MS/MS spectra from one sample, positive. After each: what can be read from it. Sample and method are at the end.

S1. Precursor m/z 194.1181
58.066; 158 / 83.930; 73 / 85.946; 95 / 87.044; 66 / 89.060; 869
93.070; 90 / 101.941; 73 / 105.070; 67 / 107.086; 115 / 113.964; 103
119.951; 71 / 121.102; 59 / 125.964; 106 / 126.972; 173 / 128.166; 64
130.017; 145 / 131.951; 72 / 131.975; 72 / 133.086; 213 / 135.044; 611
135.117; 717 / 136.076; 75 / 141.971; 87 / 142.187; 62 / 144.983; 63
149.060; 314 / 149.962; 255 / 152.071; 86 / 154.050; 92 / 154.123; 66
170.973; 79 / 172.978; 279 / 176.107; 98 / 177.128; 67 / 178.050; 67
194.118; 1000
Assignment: Ion formula probably C11H16NO2+. The call may need more than this one scan. Elutes at 3.5 min.
Candidates, with the chance of each: (3-carboxyphenyl)methyl-trimethylazanium, C[N+](C)(C)Cc1cccc(C(=O)O)c1 as [M]+ 0.16; (4-carboxyphenyl)methyl-trimethylazanium, C[N+](C)(C)Cc1ccc(C(=O)O)cc1 as [M]+ 0.12; 1,3-Benzodioxolylbutanamine, CCC(N)Cc1ccc2c(c1)OCO2 as [M+H]+ 0.08; none of these 0.64
Peak assignments: 58.066 = C3H8N+; 87.044 = C4H7O2+; 93.070 = C7H9+; 105.070 = C8H9+ loss of C3H7NO2; 107.086 = C8H11+ loss of C3H5NO2; 121.102 = C9H13+ loss of C2H3NO2; 135.044 = C8H7O2+ loss of C3H9N; 135.117 = C10H15+ loss of CHNO2; 136.076 = C8H10NO+ loss of C3H6O; 149.060 = C9H9O2+ loss of C2H7N; 152.071 = C8H10NO2+ loss of C3H6; 176.107 = C11H14NO+ loss of H2O; 194.118 = precursor

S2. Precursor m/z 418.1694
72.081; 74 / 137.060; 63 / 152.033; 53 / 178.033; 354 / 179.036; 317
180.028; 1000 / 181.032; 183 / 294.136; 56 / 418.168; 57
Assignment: Low-mass fragments fit 137.060 C8H9O2+, 72.081 C4H10N+. Elutes at 3.5 min.

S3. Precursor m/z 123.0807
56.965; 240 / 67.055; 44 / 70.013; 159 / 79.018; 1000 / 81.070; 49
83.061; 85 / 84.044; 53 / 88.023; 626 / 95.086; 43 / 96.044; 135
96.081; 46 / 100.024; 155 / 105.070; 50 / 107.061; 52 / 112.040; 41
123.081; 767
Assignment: C8H11O+; most likely C8H10O as [M+H]+. No structure assigned. Elutes at 3.5 min.

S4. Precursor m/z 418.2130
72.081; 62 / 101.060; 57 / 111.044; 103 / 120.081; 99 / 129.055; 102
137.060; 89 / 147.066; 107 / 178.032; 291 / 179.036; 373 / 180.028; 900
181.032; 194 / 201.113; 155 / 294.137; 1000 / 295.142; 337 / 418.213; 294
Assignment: Low-mass fragments fit 147.066 C6H11O4+, 137.060 C8H9O2+, 129.055 C6H9O3+, 120.081 C8H10N+, 111.044 C6H7O2+, 101.060 C5H9O2+, 72.081 C4H10N+. Elutes at 3.5 min.

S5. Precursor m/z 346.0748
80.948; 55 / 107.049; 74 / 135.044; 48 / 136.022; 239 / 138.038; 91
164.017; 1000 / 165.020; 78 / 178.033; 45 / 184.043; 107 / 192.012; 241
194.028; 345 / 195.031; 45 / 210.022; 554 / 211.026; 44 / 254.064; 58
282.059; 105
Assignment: [M+H]+ of C17H15NO5S; best candidate, uncertain: O=C(O)CN1C(=O)C(O)C(c2ccc(O)cc2)Sc2ccccc21. Likely class: Benzothiazepines. Elutes at 3.5 min.
Candidates for C17H15NO5S [M+H]+, with the chance of each: O=C(O)CN1C(=O)C(O)C(c2ccc(O)cc2)Sc2ccccc21 0.67; none of these 0.33
Peak assignments: 107.049 = C7H7O+; 135.044 = C8H7O2+; 136.022 = C7H6NS+; 138.038 = C7H8NS+; 164.017 = C8H6NOS+; 178.033 = C9H8NOS+; 184.043 = C8H10NO2S+; 192.012 = C9H6NO2S+; 194.028 = C9H8NO2S+; 210.022 = C9H8NO3S+; 254.064 = C15H12NOS+ loss of C2H4O4; 282.059 = C16H12NO2S+ loss of CH2O2 + H2O

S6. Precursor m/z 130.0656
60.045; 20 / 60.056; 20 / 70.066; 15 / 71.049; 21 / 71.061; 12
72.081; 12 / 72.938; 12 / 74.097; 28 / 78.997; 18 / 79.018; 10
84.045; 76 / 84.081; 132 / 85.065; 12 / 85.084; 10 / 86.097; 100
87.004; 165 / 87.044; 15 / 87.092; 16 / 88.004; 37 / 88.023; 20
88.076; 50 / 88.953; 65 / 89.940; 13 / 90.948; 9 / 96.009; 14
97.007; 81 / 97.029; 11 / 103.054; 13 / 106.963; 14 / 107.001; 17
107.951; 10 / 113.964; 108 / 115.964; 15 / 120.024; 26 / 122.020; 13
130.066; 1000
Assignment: The ion is C9H8N+. May be an in-source fragment. Elutes at 3.5 min.

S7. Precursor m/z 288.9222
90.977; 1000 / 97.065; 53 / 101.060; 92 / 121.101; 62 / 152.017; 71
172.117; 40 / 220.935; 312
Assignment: Likely inorganic or metal-containing ion. This scan alone may not settle the call. Elutes at 3.6 min.

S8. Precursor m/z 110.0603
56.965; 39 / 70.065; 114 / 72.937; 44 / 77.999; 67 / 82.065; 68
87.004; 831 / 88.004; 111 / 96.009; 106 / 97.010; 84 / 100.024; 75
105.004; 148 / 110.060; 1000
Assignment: Ion formula probably C6H8NO+. May be an in-source fragment. Some main peaks are unassigned, so the spectrum may be mixed. Elutes at 3.6 min.

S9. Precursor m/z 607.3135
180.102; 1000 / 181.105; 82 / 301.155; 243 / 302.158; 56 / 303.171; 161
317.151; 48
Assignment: Ion formula probably C33H43N4O7+. Likely class: Tetrapyrroles and derivatives. Elutes at 3.6 min.
Peak assignments: 180.102 = C10H14NO2+; 301.155 = C17H21N2O3+; 303.171 = C17H23N2O3+; 317.151 = C17H21N2O4+

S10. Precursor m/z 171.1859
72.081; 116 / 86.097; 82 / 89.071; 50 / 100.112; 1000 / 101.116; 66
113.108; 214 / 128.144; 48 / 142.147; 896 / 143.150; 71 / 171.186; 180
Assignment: C10H23N2+; most likely C10H22N2 as [M+H]+. No structure assigned. Elutes at 3.6 min.
Candidates for C10H22N2 [M+H]+, with the chance of each: N,N,N',N'-tetraethylethene-1,2-diamine, CCN(C=CN(CC)CC)CC 0.17; none of these 0.83
Peak assignments: 72.081 = C4H10N+ loss of C6H13N; 86.097 = C5H12N+ loss of C5H11N; 100.112 = C6H14N+ loss of C4H9N; 113.108 = C6H13N2+ loss of C4H10; 128.144 = C8H18N+ loss of C2H5N; 171.186 = precursor

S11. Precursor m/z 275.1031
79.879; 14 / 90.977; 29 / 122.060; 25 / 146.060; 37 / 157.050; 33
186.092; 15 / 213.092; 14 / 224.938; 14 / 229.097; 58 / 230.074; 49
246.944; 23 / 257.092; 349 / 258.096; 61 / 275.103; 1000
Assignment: C14H15N2O4+; most likely C14H14N2O4 as [M+H]+. No structure assigned. Elutes at 3.6 min.
Peak assignments: 122.060 = C7H8NO+; 146.060 = C9H8NO+; 157.050 = C7H9O4+; 186.092 = C12H12NO+ loss of C2H3NO3; 229.097 = C13H13N2O2+ loss of CH2O2; 257.092 = C14H13N2O3+ loss of H2O; 275.103 = precursor

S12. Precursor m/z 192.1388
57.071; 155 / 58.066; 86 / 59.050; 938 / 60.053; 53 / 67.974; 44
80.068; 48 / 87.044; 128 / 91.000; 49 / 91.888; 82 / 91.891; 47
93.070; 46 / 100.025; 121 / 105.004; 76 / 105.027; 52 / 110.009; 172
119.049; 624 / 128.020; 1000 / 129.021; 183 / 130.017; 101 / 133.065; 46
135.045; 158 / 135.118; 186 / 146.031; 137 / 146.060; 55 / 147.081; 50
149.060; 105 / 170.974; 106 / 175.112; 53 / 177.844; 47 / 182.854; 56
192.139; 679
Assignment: Ion formula probably C12H18NO+. Elutes at 3.6 min.

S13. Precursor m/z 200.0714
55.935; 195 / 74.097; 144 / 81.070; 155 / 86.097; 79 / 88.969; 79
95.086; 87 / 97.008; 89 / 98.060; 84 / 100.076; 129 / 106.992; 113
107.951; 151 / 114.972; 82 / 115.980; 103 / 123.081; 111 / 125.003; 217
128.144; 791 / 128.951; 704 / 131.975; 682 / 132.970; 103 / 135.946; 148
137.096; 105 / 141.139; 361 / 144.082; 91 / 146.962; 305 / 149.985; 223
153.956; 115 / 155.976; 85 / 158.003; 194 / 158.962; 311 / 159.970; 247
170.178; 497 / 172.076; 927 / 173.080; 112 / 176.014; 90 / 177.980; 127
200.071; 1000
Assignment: Neutral losses: CO to 172.076. Low-mass fragments fit 137.096 C9H13O+, 123.081 C8H11O+. Elutes at 3.6 min.

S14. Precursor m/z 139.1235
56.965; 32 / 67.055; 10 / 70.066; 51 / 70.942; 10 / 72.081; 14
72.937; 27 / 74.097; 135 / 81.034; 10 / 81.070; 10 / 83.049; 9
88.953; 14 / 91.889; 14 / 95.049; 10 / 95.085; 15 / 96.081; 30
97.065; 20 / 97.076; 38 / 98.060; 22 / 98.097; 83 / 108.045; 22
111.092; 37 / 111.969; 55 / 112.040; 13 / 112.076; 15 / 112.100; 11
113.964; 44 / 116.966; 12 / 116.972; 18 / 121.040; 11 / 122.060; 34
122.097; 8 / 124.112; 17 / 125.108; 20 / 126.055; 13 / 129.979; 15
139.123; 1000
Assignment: Ion formula probably C8H15N2+. The call may need more than this one scan. Elutes at 3.6 min.
Peak assignments: 67.055 = C5H7+ loss of C3H8N2; 70.066 = C4H8N+ loss of C4H7N; 72.081 = C4H10N+ loss of C4H5N; 74.097 = C4H12N+ loss of C4H3N; 81.070 = C6H9+ loss of C2H6N2; 95.085 = C7H11+ loss of CH4N2; 96.081 = C6H10N+ loss of C2H5N; 97.076 = C5H9N2+ loss of C3H6; 98.097 = C6H12N+ loss of C2H3N; 111.092 = C6H11N2+ loss of C2H4; 122.097 = C8H12N+ loss of NH3; 125.108 = C7H13N2+ loss of CH2; 139.123 = precursor

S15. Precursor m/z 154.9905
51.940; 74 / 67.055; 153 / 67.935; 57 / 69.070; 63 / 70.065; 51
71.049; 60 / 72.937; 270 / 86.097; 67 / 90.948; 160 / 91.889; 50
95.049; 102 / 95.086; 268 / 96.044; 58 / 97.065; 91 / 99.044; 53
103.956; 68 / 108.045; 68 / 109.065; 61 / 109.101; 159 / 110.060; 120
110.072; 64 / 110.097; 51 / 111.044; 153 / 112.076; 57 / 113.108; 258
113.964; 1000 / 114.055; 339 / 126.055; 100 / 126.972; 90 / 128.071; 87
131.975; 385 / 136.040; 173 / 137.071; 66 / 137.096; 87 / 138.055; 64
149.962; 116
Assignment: Probably not a sample metabolite as such: iron adduct ion, FeC4H7N2O+. Elutes at 3.6 min.

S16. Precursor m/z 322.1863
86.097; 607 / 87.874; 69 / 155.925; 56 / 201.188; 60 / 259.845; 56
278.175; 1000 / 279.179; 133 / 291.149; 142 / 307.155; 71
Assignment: The ion is C14H28NO7+. This scan alone may not settle the call. Some main peaks are unassigned, so the spectrum may be mixed. Elutes at 3.6 min.

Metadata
Sample origin: Homo sapiens
Acquired on: Q Exactive
Study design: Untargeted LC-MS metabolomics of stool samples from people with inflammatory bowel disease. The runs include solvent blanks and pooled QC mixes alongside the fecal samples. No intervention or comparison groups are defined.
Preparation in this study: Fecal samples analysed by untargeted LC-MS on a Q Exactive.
Clinical group: inflammatory bowel disease
Material: feces
Dataset: IBD Stool Samples Metabolomics
Tags: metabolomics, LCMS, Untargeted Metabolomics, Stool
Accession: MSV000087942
